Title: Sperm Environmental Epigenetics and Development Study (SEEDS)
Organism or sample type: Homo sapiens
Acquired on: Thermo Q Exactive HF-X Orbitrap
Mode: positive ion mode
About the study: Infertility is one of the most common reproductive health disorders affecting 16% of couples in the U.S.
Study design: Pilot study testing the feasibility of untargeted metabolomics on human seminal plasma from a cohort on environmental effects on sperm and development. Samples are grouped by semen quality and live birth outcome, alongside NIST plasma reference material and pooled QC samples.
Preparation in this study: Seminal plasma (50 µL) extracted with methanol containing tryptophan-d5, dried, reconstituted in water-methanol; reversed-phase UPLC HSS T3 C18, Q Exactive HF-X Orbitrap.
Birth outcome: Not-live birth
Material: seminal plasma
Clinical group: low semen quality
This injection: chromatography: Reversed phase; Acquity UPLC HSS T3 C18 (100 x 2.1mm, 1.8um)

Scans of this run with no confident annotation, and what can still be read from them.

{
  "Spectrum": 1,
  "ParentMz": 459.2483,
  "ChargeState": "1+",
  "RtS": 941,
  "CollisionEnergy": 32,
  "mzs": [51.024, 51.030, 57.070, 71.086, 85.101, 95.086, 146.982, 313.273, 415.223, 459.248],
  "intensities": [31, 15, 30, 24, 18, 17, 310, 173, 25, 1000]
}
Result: Tentative composition C21H41NaO7P+. Class: Glycerophospholipids. Confidence 0.59.
Peak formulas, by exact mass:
459.248 = C21H41NaO7P+ precursor
415.223 = C19H37NaO6P+ (C2H4O lost)
313.273 = C19H37O3+
146.982 = C2H5NaO4P+
95.086 = C7H11+
85.101 = C6H13+
71.086 = C5H11+
57.070 = C4H9+
Chance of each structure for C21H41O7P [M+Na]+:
CCCCCCCCCCCCCCCC(=O)OCC(O)COP1(=O)OCCO1 (in silico), p=0.12
other, p=0.88

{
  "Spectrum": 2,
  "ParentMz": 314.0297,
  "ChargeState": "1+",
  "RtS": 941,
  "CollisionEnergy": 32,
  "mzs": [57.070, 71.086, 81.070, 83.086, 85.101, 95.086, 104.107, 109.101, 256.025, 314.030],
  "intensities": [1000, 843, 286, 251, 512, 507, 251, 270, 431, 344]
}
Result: Formula candidates: C8H14ClN3O6P+, score 0.13. Fragments with one fitting formula: 109.101 C8H13+, 104.107 C5H14NO+, 95.086 C7H11+, 85.101 C6H13+, 83.086 C6H11+, 81.070 C6H9+, 71.086 C5H11+, 57.070 C4H9+.

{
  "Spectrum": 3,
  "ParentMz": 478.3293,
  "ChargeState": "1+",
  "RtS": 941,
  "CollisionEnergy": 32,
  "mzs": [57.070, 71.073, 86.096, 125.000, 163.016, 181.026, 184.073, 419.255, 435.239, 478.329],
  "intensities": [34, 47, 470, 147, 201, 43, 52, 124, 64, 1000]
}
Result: Likely the lipid LPC 16:0 (C24H50NO7P, [M+H-H2O]+). Confidence 0.81.
Peak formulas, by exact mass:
478.329 = C24H49NO6P+ precursor
419.255 = C21H40O6P+ (C3H9N lost)
184.073 = C5H15NO4P+
181.026 = C5H10O5P+
163.016 = C5H8O4P+
125.000 = C2H6O4P+
86.096 = C5H12N+
57.070 = C4H9+

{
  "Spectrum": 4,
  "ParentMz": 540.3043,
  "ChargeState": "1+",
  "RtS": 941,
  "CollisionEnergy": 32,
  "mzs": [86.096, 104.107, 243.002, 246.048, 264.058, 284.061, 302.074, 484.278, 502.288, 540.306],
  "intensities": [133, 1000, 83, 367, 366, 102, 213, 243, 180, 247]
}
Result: Fragments with one fitting formula: 104.107 C5H14NO+, 86.096 C5H12N+.

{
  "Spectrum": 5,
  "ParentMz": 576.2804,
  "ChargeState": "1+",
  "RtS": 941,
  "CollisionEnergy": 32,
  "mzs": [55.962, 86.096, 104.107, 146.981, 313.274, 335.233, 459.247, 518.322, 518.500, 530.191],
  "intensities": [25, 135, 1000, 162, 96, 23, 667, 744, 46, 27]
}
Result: Fragments with one fitting formula: 104.107 C5H14NO+, 86.096 C5H12N+.

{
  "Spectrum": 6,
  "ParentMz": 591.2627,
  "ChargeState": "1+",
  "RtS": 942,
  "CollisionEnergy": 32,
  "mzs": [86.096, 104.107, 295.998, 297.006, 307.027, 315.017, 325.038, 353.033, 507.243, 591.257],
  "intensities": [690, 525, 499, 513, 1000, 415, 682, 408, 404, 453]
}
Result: Fragments with one fitting formula: 104.107 C5H14NO+, 86.096 C5H12N+.

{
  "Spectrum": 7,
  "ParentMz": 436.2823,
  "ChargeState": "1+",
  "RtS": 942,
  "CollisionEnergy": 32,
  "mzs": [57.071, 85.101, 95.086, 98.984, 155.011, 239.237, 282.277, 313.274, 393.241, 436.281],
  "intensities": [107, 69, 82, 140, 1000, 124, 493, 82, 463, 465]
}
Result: Likely the lipid LPE 16:0 (C21H44NO7P, [M+H-H2O]+). Confidence 0.73.
Peak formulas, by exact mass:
436.281 = C21H43NO6P+ precursor
393.241 = C19H38O6P+ (C2H5N lost)
313.274 = C19H37O3+
239.237 = C16H31O+
155.011 = C3H8O5P+
98.984 = H4O4P+
95.086 = C7H11+
85.101 = C6H13+
57.071 = C4H9+

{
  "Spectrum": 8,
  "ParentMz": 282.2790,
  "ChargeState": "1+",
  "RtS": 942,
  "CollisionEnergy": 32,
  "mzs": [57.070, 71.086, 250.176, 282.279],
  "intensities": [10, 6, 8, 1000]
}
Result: Tentative composition C18H36NO+. Confidence 0.82.
Peak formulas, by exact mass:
282.279 = C18H36NO+ precursor
71.086 = C5H11+
57.070 = C4H9+

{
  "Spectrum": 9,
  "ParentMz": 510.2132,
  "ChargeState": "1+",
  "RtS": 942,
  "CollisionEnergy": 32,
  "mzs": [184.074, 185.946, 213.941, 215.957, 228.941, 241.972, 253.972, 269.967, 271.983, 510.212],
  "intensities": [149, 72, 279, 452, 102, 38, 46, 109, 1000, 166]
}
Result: Formula candidates: C20H38N3O8P2+, score 0.42; C20H36N3O10S+, score 0.40.

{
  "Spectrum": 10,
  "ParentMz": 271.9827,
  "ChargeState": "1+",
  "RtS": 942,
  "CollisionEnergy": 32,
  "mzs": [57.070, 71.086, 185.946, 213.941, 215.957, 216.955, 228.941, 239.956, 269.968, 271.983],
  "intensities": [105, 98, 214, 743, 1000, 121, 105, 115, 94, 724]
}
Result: Likely inorganic or metal-containing ion. Confidence 0.80. The spectrum may be mixed.

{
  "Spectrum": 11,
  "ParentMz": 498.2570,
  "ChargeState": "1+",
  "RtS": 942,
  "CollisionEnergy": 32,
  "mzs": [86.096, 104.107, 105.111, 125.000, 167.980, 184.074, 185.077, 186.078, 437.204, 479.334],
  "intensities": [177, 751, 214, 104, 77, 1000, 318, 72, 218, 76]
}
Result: Fragments with one fitting formula: 104.107 C5H14NO+, 86.096 C5H12N+. The spectrum may be mixed.

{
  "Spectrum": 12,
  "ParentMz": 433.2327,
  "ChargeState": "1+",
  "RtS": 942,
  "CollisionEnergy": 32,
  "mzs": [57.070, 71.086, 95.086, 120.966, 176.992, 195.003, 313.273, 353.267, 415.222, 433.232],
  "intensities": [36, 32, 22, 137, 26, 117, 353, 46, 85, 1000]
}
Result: Ion formula C19H39NaO7P+; adduct and structure open.

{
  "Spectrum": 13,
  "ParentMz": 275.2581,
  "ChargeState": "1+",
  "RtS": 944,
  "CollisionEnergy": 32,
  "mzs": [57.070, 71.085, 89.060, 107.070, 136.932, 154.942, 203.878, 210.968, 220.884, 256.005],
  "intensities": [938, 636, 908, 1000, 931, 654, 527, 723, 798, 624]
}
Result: Tentative composition C16H35O3+. The spectrum may be mixed.

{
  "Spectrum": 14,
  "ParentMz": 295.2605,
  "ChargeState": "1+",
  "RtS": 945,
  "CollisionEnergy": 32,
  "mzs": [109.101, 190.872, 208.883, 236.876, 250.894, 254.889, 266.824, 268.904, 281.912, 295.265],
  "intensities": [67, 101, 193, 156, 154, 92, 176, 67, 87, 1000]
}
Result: Likely inorganic or metal-containing ion. Confidence 0.80.

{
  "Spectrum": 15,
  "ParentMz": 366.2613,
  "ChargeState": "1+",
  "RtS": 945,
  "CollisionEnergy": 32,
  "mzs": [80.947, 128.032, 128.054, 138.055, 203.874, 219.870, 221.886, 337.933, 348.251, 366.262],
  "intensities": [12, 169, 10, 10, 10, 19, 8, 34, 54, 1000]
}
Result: Tentatively Ser-C16:0, CCCCCCCCCCCCCCCC(=O)NC(CO)C(=O)O or a related isomer (C19H37NO4, [M+Na]+). Class: Carboxylic acids and derivatives. Confidence 0.60.
Peak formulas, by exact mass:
366.262 = C19H37NNaO4+ precursor
348.251 = C19H35NNaO3+ (H2O lost)
138.055 = C7H8NO2+
128.032 = C3H7NNaO3+
Chance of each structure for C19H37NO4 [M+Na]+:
Ser-C16:0, CCCCCCCCCCCCCCCC(=O)NC(CO)C(=O)O, p=0.60
2-amino-3-hexadecanoyloxypropanoic acid, CCCCCCCCCCCCCCCC(=O)OCC(N)C(=O)O, p=0.04
other, p=0.36

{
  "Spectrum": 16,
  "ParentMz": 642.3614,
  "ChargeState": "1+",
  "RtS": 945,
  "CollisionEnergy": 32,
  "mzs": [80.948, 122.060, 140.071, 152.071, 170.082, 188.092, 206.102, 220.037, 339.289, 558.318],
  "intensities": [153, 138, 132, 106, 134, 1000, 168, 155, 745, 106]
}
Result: Fragments with one fitting formula: 170.082 C8H12NO3+, 152.071 C8H10NO2+, 122.060 C7H8NO+.

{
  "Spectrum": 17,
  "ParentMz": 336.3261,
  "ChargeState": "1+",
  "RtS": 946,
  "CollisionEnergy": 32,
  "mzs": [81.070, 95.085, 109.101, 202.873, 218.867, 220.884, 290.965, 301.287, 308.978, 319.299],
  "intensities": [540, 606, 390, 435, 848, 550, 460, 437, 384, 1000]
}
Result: Tentatively the lipid FA 22:2 amide (C22H41NO, [M+H]+). Confidence 0.86. The spectrum may be mixed.
Peak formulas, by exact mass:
319.299 = C22H39O+ (NH3 lost)
109.101 = C8H13+
95.085 = C7H11+
81.070 = C6H9+

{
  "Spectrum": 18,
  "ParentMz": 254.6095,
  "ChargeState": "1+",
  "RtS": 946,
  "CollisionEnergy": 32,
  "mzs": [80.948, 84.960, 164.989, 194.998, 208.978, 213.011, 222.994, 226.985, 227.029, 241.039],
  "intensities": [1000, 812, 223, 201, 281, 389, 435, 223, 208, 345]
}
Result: No confident match or formula. The spectrum may be mixed.

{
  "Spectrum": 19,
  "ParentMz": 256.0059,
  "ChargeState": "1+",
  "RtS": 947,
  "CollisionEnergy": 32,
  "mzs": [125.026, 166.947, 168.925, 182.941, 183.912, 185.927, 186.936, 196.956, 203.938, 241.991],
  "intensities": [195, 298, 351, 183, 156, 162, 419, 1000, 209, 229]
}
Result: Likely inorganic or metal-containing ion. Confidence 0.80.

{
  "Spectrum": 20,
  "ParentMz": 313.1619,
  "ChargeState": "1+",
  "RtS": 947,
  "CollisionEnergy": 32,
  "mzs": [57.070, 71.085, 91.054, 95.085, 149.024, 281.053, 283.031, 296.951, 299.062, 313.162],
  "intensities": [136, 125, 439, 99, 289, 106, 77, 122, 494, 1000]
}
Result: Fragments with one fitting formula: 91.054 C7H7+, 71.085 C5H11+, 57.070 C4H9+. The spectrum may be mixed.

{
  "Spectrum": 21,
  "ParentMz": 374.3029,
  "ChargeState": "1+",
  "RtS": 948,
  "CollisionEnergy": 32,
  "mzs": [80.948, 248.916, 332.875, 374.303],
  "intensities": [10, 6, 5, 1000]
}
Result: Ion formula C22H41NNaO2+; adduct and structure open. This ion alone may not settle the call.

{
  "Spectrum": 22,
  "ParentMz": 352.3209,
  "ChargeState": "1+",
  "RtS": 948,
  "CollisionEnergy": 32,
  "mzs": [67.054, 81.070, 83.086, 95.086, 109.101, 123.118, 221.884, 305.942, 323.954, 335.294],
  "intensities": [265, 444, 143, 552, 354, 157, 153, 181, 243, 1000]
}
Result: C22H42NO2+; most likely C22H38O2 as [M+NH4]+. No structure assigned. Class: Fatty Acyls. Confidence 0.88.
Peak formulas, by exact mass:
335.294 = C22H39O2+ (NH3 lost)
123.118 = C9H15+
109.101 = C8H13+
95.086 = C7H11+
83.086 = C6H11+
81.070 = C6H9+
67.054 = C5H7+

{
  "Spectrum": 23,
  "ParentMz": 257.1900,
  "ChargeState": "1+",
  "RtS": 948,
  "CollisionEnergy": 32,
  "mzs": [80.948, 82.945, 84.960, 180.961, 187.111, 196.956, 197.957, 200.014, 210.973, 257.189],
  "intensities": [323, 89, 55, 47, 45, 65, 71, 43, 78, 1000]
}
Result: Unassigned. The spectrum may be mixed.

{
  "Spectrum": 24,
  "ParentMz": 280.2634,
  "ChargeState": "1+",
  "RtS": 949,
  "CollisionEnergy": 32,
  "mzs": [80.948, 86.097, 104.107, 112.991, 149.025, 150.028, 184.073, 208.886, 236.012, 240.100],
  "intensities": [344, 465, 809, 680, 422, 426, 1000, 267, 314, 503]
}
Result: Fragments with one fitting formula: 104.107 C5H14NO+, 86.097 C5H12N+.

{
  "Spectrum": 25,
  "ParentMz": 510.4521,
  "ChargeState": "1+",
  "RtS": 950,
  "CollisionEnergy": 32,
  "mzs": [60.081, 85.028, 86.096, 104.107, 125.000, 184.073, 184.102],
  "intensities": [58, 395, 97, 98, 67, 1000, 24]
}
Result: Fragments with one fitting formula: 104.107 C5H14NO+, 86.096 C5H12N+, 85.028 C4H5O2+, 60.081 C3H10N+.

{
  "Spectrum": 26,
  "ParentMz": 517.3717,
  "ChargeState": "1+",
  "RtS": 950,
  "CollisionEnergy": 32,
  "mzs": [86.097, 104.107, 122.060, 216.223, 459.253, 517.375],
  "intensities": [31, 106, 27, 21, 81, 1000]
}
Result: Fragments with one fitting formula: 122.060 C7H8NO+, 104.107 C5H14NO+, 86.097 C5H12N+.

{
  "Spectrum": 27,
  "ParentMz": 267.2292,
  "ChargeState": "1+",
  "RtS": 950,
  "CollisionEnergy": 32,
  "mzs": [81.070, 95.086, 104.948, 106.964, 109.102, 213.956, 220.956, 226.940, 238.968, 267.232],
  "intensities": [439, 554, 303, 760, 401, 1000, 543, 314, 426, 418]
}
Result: No confident match or formula. The spectrum may be mixed.

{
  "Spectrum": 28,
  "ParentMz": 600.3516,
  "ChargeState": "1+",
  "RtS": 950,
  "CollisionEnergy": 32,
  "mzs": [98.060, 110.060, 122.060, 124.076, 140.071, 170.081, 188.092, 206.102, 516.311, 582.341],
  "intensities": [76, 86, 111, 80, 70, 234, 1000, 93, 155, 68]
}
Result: Fragments with one fitting formula: 170.081 C8H12NO3+, 140.071 C7H10NO2+, 124.076 C7H10NO+, 122.060 C7H8NO+, 110.060 C6H8NO+, 98.060 C5H8NO+.

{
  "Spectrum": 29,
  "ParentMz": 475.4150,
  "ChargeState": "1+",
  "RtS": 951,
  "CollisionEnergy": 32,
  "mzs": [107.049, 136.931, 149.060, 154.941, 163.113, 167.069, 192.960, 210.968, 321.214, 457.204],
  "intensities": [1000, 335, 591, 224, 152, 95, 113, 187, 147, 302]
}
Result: Tentative composition C31H55O3+. This scan alone may not settle the call. Confidence 0.77.
Peak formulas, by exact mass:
163.113 = C11H15O+
149.060 = C9H9O2+
107.049 = C7H7O+
Chance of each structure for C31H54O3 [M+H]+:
octadecyl 3-(3-tert-butyl-4-hydroxyphenyl)propanoate, CCCCCCCCCCCCCCCCCCOC(=O)CCc1ccc(O)c(C(C)(C)C)c1, p=0.16
CCCCCCCCCCCCCCCCCCCCCCOC(=O)CCc1ccc(O)cc1 (in silico), p=0.03
other, p=0.81

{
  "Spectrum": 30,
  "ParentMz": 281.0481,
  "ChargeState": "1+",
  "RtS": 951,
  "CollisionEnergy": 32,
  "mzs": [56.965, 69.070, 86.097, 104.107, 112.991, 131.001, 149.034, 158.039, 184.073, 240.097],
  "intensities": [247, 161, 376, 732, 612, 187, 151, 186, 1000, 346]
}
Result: Likely inorganic or metal-containing ion. This scan alone may not settle the call. Confidence 0.78. The spectrum may be mixed.

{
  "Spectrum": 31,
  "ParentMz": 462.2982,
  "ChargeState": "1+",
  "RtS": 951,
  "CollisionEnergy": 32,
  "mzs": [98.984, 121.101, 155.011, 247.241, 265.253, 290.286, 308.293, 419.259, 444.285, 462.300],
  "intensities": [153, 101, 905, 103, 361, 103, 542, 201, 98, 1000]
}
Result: Tentatively the lipid LPE 18:1 (C23H46NO7P, [M+H-H2O]+). This ion alone may not settle the call. Confidence 0.54.
Peak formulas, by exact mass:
462.300 = C23H45NO6P+ precursor
265.253 = C18H33O+
155.011 = C3H8O5P+
121.101 = C9H13+
98.984 = H4O4P+

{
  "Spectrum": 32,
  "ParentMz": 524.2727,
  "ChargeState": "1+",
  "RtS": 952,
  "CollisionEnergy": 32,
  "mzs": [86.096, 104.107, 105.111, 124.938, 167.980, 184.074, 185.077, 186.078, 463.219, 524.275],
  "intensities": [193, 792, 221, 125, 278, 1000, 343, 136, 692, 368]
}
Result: Fragments with one fitting formula: 104.107 C5H14NO+, 86.096 C5H12N+. The spectrum may be mixed.

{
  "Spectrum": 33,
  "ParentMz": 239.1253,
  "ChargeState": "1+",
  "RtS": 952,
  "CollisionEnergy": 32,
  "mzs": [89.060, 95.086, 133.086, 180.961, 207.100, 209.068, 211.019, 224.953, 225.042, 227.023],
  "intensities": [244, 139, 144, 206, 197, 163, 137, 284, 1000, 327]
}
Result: Likely metal adduct ion. Confidence 0.92. The spectrum may be mixed.

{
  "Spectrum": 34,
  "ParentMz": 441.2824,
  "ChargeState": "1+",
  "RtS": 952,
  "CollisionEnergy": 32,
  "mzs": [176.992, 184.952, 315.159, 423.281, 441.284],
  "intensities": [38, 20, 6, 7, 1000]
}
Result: Ion formula C22H42NaO7+; adduct and structure open. This ion alone may not settle the call.
